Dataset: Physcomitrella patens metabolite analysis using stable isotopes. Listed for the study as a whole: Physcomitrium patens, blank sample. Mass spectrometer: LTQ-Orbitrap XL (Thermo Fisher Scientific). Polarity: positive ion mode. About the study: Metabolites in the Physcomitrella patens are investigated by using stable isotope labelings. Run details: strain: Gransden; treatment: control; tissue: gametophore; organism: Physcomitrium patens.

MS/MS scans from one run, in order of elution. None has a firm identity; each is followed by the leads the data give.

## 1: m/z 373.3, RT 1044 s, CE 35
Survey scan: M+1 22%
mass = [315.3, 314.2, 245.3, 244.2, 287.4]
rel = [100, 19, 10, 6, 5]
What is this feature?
Best ion formula, uncertain: C22H37N4O+. This scan alone may not settle the call.

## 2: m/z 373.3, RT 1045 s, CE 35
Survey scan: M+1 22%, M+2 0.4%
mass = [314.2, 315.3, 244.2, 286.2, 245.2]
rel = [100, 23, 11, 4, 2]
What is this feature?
Best ion formula, uncertain: C22H37N4O+. This scan alone may not settle the call.

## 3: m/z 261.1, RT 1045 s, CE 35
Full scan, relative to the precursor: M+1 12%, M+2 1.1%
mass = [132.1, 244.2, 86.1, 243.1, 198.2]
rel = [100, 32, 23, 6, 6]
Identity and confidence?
The ion is C11H21N2O5+. This scan alone may not settle the call.

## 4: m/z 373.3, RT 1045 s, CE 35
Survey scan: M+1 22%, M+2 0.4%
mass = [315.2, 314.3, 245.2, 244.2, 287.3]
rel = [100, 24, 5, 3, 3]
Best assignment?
Best ion formula, uncertain: C22H37N4O+. This scan alone may not settle the call.

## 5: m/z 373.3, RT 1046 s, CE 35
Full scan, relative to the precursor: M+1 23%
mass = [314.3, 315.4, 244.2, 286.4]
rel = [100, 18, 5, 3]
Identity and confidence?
Best ion formula, uncertain: C22H37N4O+. This scan alone may not settle the call.

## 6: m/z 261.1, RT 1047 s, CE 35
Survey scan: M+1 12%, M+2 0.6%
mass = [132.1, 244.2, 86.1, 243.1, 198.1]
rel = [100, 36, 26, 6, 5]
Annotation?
Likely formula C11H20N2O5 ([M+H]+, ion C11H21N2O5+). Likely class: Carboxylic acids and derivatives. This scan alone may not settle the call.
Possible structures for C11H20N2O5 [M+H]+ (probability): gamma-Glutamylleucine, CC(C)CC(NC(=O)CCC(N)C(=O)O)C(=O)O: 10%; not listed: 90%

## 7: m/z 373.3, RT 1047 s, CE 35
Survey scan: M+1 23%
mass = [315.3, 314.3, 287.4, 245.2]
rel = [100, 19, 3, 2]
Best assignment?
Best ion formula, uncertain: C22H37N4O+. This scan alone may not settle the call.

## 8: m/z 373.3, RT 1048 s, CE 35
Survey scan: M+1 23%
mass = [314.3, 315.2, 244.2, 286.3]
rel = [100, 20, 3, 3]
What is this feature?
Best ion formula, uncertain: C22H37N4O+. This scan alone may not settle the call.

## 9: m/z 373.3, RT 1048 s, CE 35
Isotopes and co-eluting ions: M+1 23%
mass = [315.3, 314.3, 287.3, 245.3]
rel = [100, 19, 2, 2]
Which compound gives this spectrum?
Best ion formula, uncertain: C22H37N4O+. This scan alone may not settle the call.

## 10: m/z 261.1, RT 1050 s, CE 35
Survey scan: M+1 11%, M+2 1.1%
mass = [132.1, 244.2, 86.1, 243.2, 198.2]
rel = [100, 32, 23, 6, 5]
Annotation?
The ion is C11H21N2O5+. This scan alone may not settle the call.

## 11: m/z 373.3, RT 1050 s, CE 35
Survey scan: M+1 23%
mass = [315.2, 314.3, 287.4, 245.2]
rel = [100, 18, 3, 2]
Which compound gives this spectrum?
Best ion formula, uncertain: C22H37N4O+. This scan alone may not settle the call.

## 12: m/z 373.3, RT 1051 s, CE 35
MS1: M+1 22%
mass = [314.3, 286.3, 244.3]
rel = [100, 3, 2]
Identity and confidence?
Best ion formula, uncertain: C22H37N4O+. This scan alone may not settle the call.

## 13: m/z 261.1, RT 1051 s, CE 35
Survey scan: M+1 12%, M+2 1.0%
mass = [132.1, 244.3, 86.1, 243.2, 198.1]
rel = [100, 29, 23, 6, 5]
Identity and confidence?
The ion is C11H21N2O5+. This scan alone may not settle the call.

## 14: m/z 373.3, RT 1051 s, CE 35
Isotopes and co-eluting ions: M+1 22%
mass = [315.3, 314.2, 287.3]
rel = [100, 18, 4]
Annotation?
Best ion formula, uncertain: C22H37N4O+. This scan alone may not settle the call.

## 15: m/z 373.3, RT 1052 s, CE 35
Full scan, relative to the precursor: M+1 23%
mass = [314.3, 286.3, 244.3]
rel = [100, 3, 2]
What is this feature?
Best ion formula, uncertain: C22H37N4O+. This scan alone may not settle the call.

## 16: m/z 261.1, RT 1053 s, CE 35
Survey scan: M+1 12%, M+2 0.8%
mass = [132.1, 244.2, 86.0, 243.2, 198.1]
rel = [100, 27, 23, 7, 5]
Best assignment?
Likely formula C11H20N2O5 ([M+H]+, ion C11H21N2O5+). Likely class: Carboxylic acids and derivatives. This scan alone may not settle the call.
Possible structures for C11H20N2O5 [M+H]+ (probability): gamma-Glutamylleucine, CC(C)CC(NC(=O)CCC(N)C(=O)O)C(=O)O: 10%; not listed: 90%

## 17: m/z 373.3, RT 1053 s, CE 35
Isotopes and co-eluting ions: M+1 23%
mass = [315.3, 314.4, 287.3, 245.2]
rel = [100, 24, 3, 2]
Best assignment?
Best ion formula, uncertain: C22H37N4O+. This scan alone may not settle the call.

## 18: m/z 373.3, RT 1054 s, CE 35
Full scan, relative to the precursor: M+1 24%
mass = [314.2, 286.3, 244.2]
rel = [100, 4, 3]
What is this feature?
Best ion formula, uncertain: C22H37N4O+. This scan alone may not settle the call.

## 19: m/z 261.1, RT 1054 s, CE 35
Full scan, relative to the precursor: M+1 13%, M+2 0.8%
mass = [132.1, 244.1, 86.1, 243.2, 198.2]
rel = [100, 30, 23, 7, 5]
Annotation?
The ion is C11H21N2O5+. This scan alone may not settle the call.

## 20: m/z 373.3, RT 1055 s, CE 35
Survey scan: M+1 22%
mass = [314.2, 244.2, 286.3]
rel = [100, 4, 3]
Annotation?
Best ion formula, uncertain: C22H37N4O+. This scan alone may not settle the call.

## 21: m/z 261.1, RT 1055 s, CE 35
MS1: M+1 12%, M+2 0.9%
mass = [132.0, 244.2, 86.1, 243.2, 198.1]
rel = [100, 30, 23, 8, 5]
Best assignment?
Likely formula C11H20N2O5 ([M+H]+, ion C11H21N2O5+). Likely class: Carboxylic acids and derivatives. This scan alone may not settle the call.
Possible structures for C11H20N2O5 [M+H]+ (probability): gamma-Glutamylleucine, CC(C)CC(NC(=O)CCC(N)C(=O)O)C(=O)O: 10%; not listed: 90%

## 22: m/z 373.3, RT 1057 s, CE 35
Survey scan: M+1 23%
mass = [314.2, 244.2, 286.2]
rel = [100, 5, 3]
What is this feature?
Best ion formula, uncertain: C22H37N4O+. This scan alone may not settle the call.

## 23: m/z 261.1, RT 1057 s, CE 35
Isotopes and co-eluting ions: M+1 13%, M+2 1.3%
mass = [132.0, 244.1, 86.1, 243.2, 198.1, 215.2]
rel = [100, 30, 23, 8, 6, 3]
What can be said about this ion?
Likely formula C11H20N2O5 ([M+H]+, ion C11H21N2O5+). Likely class: Carboxylic acids and derivatives. This scan alone may not settle the call.
Possible structures for C11H20N2O5 [M+H]+ (probability): gamma-Glutamylleucine, CC(C)CC(NC(=O)CCC(N)C(=O)O)C(=O)O: 10%; not listed: 90%

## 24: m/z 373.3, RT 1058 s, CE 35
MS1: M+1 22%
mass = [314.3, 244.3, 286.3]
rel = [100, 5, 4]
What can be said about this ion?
Best ion formula, uncertain: C22H37N4O+. This scan alone may not settle the call.

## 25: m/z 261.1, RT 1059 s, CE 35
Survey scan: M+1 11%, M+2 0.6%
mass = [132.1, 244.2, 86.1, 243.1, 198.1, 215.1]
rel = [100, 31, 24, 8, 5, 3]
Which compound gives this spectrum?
The ion is C11H21N2O5+. This scan alone may not settle the call.

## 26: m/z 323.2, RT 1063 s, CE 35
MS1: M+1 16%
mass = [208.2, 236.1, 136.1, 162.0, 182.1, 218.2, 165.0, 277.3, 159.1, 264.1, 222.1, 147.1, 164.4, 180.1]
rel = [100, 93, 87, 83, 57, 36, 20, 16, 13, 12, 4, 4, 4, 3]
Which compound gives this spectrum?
Best ion formula, uncertain: C17H27N2O4+. The call may need more than this one scan.

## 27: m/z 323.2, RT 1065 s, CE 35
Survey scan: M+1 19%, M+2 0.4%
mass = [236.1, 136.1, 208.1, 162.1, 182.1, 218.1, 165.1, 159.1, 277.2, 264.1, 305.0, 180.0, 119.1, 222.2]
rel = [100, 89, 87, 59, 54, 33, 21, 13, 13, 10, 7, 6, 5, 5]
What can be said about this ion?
Best ion formula, uncertain: C17H27N2O4+. The call may need more than this one scan.

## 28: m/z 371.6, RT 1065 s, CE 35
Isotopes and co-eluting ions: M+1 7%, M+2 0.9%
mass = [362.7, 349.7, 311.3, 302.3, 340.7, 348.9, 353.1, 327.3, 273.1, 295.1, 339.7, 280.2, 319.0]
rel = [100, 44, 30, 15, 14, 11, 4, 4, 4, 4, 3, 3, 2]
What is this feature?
Likely multiply charged ion. Another ion of the same compound would help confirm this.

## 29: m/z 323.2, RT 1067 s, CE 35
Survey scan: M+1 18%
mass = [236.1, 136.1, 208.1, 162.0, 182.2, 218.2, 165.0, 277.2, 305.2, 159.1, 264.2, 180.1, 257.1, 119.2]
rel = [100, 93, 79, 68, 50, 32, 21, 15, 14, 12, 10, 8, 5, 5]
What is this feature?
Best ion formula, uncertain: C17H27N2O4+. The call may need more than this one scan.
